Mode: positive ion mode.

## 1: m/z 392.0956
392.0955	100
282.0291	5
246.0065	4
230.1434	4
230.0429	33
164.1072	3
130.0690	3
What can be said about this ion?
Precursor loses C6H10O5 to 230.0429. Small ions: 164.1072 C10H14NO+. No formula scored well. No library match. Retention time: 2.7 min.

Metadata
Source given for the study: food metagenome
MS platform: maXis
Preparation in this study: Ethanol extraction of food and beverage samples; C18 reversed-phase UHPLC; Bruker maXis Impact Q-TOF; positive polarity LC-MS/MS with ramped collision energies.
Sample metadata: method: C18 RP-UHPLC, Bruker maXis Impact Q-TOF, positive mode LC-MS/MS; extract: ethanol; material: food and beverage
Study: Global Foodomics dataset 3500
